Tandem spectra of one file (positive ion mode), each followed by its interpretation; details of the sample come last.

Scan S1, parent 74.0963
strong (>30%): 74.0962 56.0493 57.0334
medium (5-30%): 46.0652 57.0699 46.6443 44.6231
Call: C4H12N+; most likely C4H11N as [M+H]+. No structure assigned. The spectrum may be mixed. Observed at 19.1 min. Collision energy 50.

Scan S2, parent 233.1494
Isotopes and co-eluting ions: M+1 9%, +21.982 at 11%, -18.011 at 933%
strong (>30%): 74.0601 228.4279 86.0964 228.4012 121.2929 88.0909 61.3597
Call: C10H21N2O4+; most likely C10H20N2O4 as [M+H]+. No structure assigned. Much of the strong signal is not assigned to this ion. Observed at 19.1 min. Collision energy 50.

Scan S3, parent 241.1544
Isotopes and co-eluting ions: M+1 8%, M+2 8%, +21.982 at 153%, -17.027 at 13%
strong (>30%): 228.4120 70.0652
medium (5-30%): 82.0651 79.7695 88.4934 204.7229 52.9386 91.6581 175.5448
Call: C12H21N2O3+; most likely C12H20N2O3 as [M+H]+. No structure assigned. Much of the strong signal is not assigned to this ion. Observed at 19.1 min. Collision energy 50.

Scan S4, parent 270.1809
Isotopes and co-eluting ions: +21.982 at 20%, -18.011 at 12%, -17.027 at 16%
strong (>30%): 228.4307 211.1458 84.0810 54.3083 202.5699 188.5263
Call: The ion is C13H24N3O3+. This scan alone may not settle the call. Much of the strong signal is not assigned to this ion. Observed at 19.1 min. Collision energy 50.

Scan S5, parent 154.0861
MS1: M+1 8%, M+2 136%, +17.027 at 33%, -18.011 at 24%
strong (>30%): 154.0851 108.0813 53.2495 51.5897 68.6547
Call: The ion is C8H12NO2+. This scan alone may not settle the call. Observed at 19.1 min. Collision energy 50.

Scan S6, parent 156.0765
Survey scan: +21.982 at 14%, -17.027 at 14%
strong (>30%): 110.0710 [C5H8N3+ (CH2O2 lost)]
medium (5-30%): 67.0388 83.7003 83.0601 [C4H7N2+ (C2H3NO2 lost)] 123.2554
Call: C6H10N3O2+; most likely C6H9N3O2 as [M+H]+. No structure assigned. (p = 0.85). Observed at 19.1 min. Collision energy 50.
Chance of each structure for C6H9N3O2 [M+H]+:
- histidine, NC(Cc1c[nH]cn1)C(=O)O 0.37
- 2-(1-aminoimidazol-4-yl)propanoic acid, CC(C(=O)O)c1cn(N)cn1 0.04
- not listed 0.59

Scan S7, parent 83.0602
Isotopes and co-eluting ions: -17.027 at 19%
strong (>30%): 83.0604 [C4H7N2+ precursor] 42.0337 [C2H4N+ (C2H3N lost)]
medium (5-30%): 78.6867 45.5147
Call: The ion is C4H7N2+. This scan alone may not settle the call. (p = 0.96). Observed at 19.1 min. Collision energy 50.

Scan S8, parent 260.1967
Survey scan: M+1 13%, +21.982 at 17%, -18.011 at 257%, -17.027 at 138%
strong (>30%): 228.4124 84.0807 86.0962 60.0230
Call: Best ion formula, uncertain: C12H26N3O3+. Much of the strong signal is not assigned to this ion. Observed at 19.1 min. Collision energy 50.

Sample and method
MS platform: Thermo Orbitrap Exploris 240
Run type: pooled QC
This injection: material: Bacterial cells
Dataset: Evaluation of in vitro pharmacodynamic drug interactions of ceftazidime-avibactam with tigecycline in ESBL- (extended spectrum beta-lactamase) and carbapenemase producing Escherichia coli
